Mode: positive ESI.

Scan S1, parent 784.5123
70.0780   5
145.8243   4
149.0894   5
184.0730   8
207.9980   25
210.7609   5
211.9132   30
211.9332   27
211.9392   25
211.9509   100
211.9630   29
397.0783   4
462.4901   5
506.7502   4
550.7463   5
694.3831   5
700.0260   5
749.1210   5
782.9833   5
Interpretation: Tentative composition C42H75NO10P+. This spectrum alone may not be enough to confirm it. Much of the strong signal is not assigned to this ion. Elutes at 17.7 min.

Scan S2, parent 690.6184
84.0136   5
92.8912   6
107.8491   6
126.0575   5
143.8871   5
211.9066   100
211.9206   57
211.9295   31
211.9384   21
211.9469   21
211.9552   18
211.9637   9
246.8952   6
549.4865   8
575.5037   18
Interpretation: Likely inorganic or metal-containing ion. Estimated probability 0.80. Elutes at 17.8 min.

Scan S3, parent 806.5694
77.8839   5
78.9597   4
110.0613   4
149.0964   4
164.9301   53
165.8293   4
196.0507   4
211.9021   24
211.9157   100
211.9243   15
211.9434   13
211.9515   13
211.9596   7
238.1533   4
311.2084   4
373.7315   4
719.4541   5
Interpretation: Tentative composition C46H81NO8P+. Much of the strong signal is not assigned to this ion. Elutes at 17.8 min.

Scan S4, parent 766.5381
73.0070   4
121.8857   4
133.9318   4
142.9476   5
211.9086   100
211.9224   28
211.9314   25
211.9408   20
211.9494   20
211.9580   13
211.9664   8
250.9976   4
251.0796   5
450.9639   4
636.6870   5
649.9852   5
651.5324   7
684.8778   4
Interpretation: Tentative composition C43H77NO8P+. A better scan would help confirm this. Much of the strong signal is not assigned to this ion. Elutes at 18.0 min.

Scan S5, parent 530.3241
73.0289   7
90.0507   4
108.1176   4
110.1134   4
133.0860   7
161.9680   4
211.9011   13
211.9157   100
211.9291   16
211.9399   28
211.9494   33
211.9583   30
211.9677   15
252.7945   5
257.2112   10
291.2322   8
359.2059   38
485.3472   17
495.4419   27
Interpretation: Low-mass fragments fit 133.0860 C6H13O3+, 73.0289 C3H5O2+. No formula scored well. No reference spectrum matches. Elutes at 18.0 min.

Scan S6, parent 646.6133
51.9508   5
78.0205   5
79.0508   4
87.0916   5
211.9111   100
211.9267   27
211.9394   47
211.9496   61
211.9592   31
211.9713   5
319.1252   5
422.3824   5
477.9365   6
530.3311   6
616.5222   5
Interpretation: Likely inorganic or metal-containing ion. A better scan would help confirm this. Estimated probability 0.78. Elutes at 18.0 min.

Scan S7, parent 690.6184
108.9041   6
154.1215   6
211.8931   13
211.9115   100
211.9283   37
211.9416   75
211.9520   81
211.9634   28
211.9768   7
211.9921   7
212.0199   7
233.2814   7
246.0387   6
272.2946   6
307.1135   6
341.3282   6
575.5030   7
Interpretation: Likely inorganic or metal-containing ion. Estimated probability 0.80. Elutes at 18.2 min.

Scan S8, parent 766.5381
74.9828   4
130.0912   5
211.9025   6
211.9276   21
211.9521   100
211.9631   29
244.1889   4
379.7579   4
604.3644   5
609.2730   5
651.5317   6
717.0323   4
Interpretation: Tentative composition C43H77NO8P+. A better scan would help confirm this. Much of the strong signal is not assigned to this ion. Elutes at 18.4 min.

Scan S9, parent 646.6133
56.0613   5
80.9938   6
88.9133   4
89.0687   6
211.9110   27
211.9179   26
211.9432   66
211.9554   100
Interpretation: Likely inorganic or metal-containing ion. Estimated probability 0.65. Elutes at 18.4 min.

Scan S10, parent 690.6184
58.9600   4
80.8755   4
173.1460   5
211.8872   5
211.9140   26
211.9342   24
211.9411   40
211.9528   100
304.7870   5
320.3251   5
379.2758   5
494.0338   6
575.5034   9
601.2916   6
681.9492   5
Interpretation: Likely inorganic or metal-containing ion. Estimated probability 0.80. Elutes at 18.6 min.

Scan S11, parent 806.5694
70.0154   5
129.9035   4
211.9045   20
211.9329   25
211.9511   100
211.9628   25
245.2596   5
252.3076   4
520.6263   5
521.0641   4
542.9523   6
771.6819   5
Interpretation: Tentative composition C46H81NO8P+. A better scan would help confirm this. Much of the strong signal is not assigned to this ion. Elutes at 18.6 min.

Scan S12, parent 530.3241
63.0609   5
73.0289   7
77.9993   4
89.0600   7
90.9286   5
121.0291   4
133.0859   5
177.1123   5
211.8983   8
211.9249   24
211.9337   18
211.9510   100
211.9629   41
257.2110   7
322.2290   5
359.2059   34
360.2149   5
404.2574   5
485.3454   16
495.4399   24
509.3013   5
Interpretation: Low-mass fragments fit 133.0859 C6H13O3+, 89.0600 C4H9O2+, 73.0289 C3H5O2+. No formula scored well. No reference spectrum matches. Elutes at 18.8 min.

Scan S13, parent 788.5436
81.0398   1
184.0733   100 = C5H15NO4P+
185.0768   3
197.7714   1
211.8958   2
211.9047   2
211.9352   2
211.9437   17
211.9559   32
267.1214   2
Interpretation: Ion C42H79NO10P+, likely [M+H]+ of C42H78NO10P; structure open. Likely class: Glycerophospholipids. Estimated probability 0.79. Elutes at 18.8 min.

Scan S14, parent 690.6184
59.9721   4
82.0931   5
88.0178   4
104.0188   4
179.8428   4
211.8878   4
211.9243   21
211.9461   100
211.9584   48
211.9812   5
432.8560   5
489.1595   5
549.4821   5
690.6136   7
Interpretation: Likely inorganic or metal-containing ion. Estimated probability 0.80. Elutes at 19.0 min.

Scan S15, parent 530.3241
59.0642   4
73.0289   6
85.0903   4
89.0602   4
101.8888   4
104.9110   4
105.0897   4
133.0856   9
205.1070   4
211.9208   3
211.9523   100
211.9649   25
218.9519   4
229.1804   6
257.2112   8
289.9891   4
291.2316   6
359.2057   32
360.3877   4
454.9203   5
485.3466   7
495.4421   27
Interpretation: Low-mass fragments fit 133.0856 C6H13O3+, 73.0289 C3H5O2+. No formula scored well. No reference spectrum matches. Elutes at 19.2 min.

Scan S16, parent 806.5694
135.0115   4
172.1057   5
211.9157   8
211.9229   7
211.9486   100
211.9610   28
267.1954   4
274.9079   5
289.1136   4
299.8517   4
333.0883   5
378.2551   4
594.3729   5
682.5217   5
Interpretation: Tentative composition C46H81NO8P+. A better scan would help confirm this. Much of the strong signal is not assigned to this ion. Elutes at 19.4 min.

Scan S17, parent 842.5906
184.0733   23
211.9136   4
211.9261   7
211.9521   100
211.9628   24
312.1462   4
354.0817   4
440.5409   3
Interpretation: Tentative composition C46H85NO10P+. Much of the strong signal is not assigned to this ion. Elutes at 19.5 min.

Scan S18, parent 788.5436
73.9943   3
108.9419   3
111.0535   3
126.9811   2
184.0733   100 = C5H15NO4P+
185.7976   3
297.9618   3
330.0994   3
352.0084   3
377.3205   5 = C28H41+
385.8484   3
448.0769   3
486.2946   3
634.9495   3
712.9019   13
771.6732   3
Interpretation: Ion C42H79NO10P+, likely [M+H]+ of C42H78NO10P; structure open. Likely class: Glycerophospholipids. Estimated probability 0.80. Elutes at 19.5 min.

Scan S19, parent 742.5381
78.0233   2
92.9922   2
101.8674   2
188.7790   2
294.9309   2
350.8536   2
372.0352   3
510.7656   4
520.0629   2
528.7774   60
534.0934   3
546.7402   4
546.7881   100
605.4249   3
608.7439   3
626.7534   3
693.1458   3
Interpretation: Tentative composition C41H77NO8P+. A better scan would help confirm this. Much of the strong signal is not assigned to this ion. Elutes at 19.5 min.

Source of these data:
Organism or sample type: Saccharomyces cerevisiae
MS platform: Q Exactive
Study design: Targeted lipidomics validation of LipidCreator transition lists in a yeast lipid matrix. Target lipids were spiked into Saccharomyces cerevisiae extract alongside decoy lipids to assess true and false identifications. No experimental group comparison is designed.
Run details: method: LC-MS PRM, Q Exactive HF, C18 reverse phase; material: yeast lipid extract spiked with target lipid standards
Title: MetaboLights MTBLS1376 - GNPS LipidCreator workbench to probe the lipidomic landscape - Targeted lipidomics analysis of S. cerevisiae to determine true and false identification
Tags: GNPS Metabolomics MetaboLights
